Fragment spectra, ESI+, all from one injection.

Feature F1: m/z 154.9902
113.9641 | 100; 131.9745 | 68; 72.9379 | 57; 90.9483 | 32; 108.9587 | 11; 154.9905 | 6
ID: Likely inorganic or metal-containing ion. RT = 8.2 min

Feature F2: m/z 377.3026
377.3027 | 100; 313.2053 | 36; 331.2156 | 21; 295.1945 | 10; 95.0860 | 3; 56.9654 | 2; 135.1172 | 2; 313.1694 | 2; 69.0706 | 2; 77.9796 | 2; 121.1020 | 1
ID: Low-mass fragments fit 135.1172 C10H15+, 95.0860 C7H11+. No confident formula. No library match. RT = 8.3 min

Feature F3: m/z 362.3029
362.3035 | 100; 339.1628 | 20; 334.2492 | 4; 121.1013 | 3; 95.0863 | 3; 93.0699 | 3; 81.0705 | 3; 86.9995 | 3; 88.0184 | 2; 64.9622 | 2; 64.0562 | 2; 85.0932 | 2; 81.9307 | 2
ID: Low-mass fragments fit 121.1013 C9H13+, 95.0863 C7H11+, 93.0699 C7H9+, 81.0705 C6H9+. No confident formula. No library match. RT = 8.2 min

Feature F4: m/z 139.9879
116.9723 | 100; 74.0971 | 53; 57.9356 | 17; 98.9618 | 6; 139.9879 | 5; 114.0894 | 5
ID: Likely inorganic or metal-containing ion. This scan alone may not settle the call. RT = 8.3 min

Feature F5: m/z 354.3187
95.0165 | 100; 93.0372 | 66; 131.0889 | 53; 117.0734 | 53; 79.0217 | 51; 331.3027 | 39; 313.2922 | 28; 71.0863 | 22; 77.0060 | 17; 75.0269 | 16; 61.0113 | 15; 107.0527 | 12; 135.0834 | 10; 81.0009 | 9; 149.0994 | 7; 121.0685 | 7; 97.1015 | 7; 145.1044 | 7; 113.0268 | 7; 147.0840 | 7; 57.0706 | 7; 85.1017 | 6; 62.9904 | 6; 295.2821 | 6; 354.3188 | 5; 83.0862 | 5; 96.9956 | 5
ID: Low-mass fragments fit 97.1015 C7H13+, 85.1017 C6H13+, 83.0862 C6H11+, 71.0863 C5H11+. No confident formula. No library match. RT = 8.2 min

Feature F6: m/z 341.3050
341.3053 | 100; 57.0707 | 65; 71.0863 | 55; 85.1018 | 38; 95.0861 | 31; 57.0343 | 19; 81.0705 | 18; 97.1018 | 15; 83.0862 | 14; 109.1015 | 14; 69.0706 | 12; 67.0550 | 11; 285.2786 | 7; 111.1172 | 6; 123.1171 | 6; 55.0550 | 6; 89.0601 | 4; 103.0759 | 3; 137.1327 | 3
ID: Likely the lipid MG 18:0 (C21H42O4, [M+H-H2O]+). RT = 8.3 min.
Fragment ions: 341.3053 C21H41O3+ (precursor); 137.1327 C10H17+; 123.1171 C9H15+; 111.1172 C8H15+; 109.1015 C8H13+; 103.0759 C5H11O2+; 97.1018 C7H13+; 95.0861 C7H11+; 85.1018 C6H13+; 83.0862 C6H11+; 81.0705 C6H9+; 71.0863 C5H11+; 69.0706 C5H9+; 67.0550 C5H7+; 57.0707 C4H9+; 57.0343 C3H5O+; 55.0550 C4H7+

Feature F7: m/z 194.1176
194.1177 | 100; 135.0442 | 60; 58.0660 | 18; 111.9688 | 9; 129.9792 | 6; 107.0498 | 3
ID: Tentatively (4-carboxyphenyl)methyl-trimethylazanium, C[N+](C)(C)Cc1ccc(C(=O)O)cc1 (C11H16NO2, [M]+). RT = 8.3 min.
Fragment ions: 194.1177 C11H16NO2+ (precursor); 135.0442 C8H7O2+ (C3H9N lost); 107.0498 C7H7O+ (C4H9NO lost); 58.0660 C3H8N+
Chance of each structure for C11H16NO2 [M]+: (4-carboxyphenyl)methyl-trimethylazanium, C[N+](C)(C)Cc1ccc(C(=O)O)cc1 0.58; (3-carboxyphenyl)methyl-trimethylazanium, C[N+](C)(C)Cc1cccc(C(=O)O)c1 0.06; other 0.36

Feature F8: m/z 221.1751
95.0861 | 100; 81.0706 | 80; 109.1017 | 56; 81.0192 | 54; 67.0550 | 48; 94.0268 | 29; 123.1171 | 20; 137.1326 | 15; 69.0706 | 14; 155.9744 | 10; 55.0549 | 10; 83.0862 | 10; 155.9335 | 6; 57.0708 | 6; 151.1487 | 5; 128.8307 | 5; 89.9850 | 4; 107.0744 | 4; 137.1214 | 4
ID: Tentative formulas, best first: C11H25O4+ (score 0.51, explains 58%). If right, neutral C11H24O4, [M+H]+. Assuming C11H25O4+: assigned ions: 137.1326 C10H17+, 123.1171 C9H15+, 109.1017 C8H13+, 95.0861 C7H11+, 83.0862 C6H11+, 81.0706 C6H9+, 81.0192 CH5O4+, 69.0706 C5H9+, 67.0550 C5H7+, 57.0708 C4H9+, 55.0549 C4H7+. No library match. RT = 8.2 min

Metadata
Organism: Homo sapiens
Instrument: Q Exactive
Study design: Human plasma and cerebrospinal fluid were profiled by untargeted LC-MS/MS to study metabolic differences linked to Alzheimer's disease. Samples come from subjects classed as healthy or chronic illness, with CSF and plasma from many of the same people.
Extract: methanol-water (4:1)
Clinical group: healthy
Material: cerebrospinal fluid
Method: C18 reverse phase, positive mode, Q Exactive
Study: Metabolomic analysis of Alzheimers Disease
